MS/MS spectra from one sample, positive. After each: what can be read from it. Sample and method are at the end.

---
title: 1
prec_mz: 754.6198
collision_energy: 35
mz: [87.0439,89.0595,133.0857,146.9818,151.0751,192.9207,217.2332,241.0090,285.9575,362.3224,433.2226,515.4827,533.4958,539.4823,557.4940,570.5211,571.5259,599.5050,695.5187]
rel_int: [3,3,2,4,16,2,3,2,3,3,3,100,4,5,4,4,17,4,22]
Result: Likely formula C44H80O8 ([M+NH4]+, ion C44H84NO8+). A better scan would help confirm this. (p = 0.70). Retention time: 7.5 min.
Annotated peaks: 151.0751 C9H11O2+; 515.4827 C35H63O2+

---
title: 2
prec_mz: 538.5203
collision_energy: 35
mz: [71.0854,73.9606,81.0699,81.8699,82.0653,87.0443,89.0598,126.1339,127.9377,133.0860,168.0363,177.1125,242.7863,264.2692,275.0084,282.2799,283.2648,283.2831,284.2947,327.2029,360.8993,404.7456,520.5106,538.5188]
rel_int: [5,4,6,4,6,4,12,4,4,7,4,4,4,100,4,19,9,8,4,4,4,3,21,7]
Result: Probably Cer 34:1;O2, C34H67NO3, as [M+H]+. (p = 0.74) The spectrum may be mixed. Retention time: 7.5 min.
Annotated peaks: 71.0854 C5H11+; 81.0699 C6H9+; 82.0653 C5H8N+; 87.0443 C4H7O2+; 264.2692 C18H34N+; 282.2799 C18H36NO+; 284.2947 C18H38NO+; 538.5188 C34H68NO3+ (precursor)

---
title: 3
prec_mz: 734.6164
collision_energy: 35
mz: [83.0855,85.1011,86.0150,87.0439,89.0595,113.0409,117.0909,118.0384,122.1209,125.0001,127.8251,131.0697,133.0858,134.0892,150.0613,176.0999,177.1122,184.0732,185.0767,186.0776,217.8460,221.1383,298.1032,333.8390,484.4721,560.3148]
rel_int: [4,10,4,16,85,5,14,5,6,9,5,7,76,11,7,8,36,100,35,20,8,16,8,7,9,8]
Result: By mass alone: 117.0909 C6H13O2+, 89.0595 C4H9O2+, 87.0439 C4H7O2+, 85.1011 C6H13+. Often a marker: 89.0595 (polyethylene glycol unit); isomers are possible. Formula: undetermined. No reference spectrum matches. The spectrum may be mixed. Retention time: 7.5 min.

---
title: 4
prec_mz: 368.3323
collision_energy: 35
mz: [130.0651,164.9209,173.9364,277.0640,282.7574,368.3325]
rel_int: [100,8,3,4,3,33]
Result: By mass alone: 130.0651 C9H8N+. Often a marker: 130.0651 (indole methylene); isomers are possible. Candidate ion formulas, none certain: C26H42N+ (54% of fragment height). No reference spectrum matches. Retention time: 7.5 min.

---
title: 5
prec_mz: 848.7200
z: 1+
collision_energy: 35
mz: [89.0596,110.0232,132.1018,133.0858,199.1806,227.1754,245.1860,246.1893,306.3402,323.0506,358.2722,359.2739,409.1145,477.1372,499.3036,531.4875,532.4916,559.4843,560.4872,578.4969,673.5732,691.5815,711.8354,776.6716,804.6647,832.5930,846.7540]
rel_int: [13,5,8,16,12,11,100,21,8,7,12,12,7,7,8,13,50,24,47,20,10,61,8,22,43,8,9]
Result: By mass alone: 132.1018 C6H14NO2+, 89.0596 C4H9O2+. Formula: undetermined. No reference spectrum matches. Retention time: 7.5 min.

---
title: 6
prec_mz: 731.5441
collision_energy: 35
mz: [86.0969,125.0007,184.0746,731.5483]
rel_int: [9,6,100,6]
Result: Best ion formula, uncertain: C40H77NO8P+. The selected precursor is its M+1 isotope peak. (p = 0.68) The spectrum may be mixed. Retention time: 7.5 min.

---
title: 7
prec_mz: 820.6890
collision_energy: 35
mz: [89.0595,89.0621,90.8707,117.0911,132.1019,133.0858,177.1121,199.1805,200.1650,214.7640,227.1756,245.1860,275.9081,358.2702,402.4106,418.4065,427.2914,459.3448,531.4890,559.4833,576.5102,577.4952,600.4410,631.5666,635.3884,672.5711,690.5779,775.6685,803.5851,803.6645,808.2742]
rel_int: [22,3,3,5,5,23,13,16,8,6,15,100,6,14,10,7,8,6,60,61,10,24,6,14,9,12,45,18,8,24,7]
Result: Mass differences fit CH3NO to 775.6685. By mass alone: 132.1019 C6H14NO2+, 89.0595 C4H9O2+. Often a marker: 89.0595 (polyethylene glycol unit); isomers are possible. Formula: undetermined. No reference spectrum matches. Retention time: 7.5 min.

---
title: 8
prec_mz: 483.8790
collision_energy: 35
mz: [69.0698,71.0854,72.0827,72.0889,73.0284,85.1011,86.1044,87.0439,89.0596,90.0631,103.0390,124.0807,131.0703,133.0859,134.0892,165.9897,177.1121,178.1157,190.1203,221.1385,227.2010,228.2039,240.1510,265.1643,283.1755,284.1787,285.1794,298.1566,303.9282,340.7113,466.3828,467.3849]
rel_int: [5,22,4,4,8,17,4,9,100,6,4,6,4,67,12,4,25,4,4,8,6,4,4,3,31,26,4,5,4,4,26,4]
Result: By mass alone: 89.0596 C4H9O2+, 87.0439 C4H7O2+, 85.1011 C6H13+, 73.0284 C3H5O2+, 71.0854 C5H11+, 69.0698 C5H9+. Often a marker: 89.0596 (polyethylene glycol unit); isomers are possible. Formula: undetermined. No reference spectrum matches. The spectrum may be mixed. Retention time: 7.5 min.

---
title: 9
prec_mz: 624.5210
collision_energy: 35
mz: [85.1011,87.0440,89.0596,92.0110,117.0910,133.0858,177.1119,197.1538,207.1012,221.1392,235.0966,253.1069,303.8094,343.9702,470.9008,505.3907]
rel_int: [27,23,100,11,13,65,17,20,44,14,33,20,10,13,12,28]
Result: By mass alone: 117.0910 C6H13O2+, 89.0596 C4H9O2+, 87.0440 C4H7O2+, 85.1011 C6H13+. Often a marker: 89.0596 (polyethylene glycol unit); isomers are possible. Formula: undetermined. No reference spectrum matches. The spectrum may be mixed. Retention time: 7.5 min.

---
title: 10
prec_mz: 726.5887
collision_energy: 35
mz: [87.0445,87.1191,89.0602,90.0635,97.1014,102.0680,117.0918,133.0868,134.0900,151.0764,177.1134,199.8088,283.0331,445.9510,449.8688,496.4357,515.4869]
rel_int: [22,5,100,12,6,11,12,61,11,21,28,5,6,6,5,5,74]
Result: By mass alone: 97.1014 C7H13+, 89.0602 C4H9O2+, 87.0445 C4H7O2+. Often a marker: 89.0602 (polyethylene glycol unit); isomers are possible. Formula: undetermined. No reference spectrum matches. The spectrum may be mixed. Retention time: 7.5 min.

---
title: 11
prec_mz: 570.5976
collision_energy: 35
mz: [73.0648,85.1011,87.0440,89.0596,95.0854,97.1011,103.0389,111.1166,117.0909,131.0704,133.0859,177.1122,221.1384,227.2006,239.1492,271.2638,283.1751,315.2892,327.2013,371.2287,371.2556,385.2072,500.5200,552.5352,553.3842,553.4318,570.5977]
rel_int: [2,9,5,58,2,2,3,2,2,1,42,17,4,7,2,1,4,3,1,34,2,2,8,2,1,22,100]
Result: By mass alone: 103.0389 C4H7O3+, 89.0596 C4H9O2+, 87.0440 C4H7O2+, 85.1011 C6H13+. Often a marker: 89.0596 (polyethylene glycol unit); isomers are possible. Formula: undetermined. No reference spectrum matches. The spectrum may be mixed. Retention time: 7.6 min.

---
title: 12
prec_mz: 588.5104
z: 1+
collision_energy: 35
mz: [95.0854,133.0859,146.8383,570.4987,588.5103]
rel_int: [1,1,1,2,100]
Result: Best ion formula, uncertain: C36H66N3O3+. A better scan would help confirm this. (p = 0.88). Retention time: 7.6 min.
Annotated peaks: 95.0854 C7H11+; 570.4987 C36H64N3O2+ loss of H2O; 588.5103 C36H66N3O3+ (precursor)

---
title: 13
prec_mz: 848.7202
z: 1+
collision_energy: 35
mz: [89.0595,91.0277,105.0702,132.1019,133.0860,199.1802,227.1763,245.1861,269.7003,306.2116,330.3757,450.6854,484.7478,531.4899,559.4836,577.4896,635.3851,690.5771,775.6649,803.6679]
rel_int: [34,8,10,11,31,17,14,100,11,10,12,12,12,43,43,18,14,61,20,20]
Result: By mass alone: 132.1019 C6H14NO2+, 105.0702 C8H9+, 89.0595 C4H9O2+. Often a marker: 89.0595 (polyethylene glycol unit); isomers are possible. Formula: undetermined. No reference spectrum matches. Retention time: 7.6 min.

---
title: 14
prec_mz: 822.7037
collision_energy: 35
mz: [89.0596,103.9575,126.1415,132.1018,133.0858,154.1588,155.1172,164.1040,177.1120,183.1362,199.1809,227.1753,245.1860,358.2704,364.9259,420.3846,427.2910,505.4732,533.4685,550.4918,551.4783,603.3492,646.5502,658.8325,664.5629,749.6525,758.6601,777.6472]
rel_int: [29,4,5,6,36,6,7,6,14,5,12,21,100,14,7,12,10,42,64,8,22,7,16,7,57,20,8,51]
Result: By mass alone: 154.1588 C10H20N+, 132.1018 C6H14NO2+, 89.0596 C4H9O2+. Often a marker: 89.0596 (polyethylene glycol unit); isomers are possible. Formula: undetermined. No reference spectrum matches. The spectrum may be mixed. Retention time: 7.6 min.

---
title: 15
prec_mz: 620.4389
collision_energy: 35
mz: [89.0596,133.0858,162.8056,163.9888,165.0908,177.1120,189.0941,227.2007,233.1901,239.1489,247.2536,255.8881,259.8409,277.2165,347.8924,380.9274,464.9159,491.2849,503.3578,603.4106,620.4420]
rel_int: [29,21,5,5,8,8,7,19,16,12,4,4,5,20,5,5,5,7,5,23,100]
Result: Mass differences fit NH3 to 603.4106. By mass alone: 89.0596 C4H9O2+. Often a marker: 89.0596 (polyethylene glycol unit); isomers are possible. Formula: undetermined. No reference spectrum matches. Retention time: 7.6 min.

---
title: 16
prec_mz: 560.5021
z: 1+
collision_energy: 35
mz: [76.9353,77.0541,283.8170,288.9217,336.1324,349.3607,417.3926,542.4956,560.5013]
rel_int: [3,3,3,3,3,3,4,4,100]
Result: Composition C34H67NNaO3+; not identified further. This ion alone may not settle the call. Retention time: 7.6 min.

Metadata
Species: Homo sapiens
Mass spectrometer: Obitrap ID-X Tribrid
Time: 834 days post-mortem
Material: tibial bone
Method: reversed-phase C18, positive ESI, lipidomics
Clinical group: deceased body donor
Decomposition stage: Skeletonised
Study: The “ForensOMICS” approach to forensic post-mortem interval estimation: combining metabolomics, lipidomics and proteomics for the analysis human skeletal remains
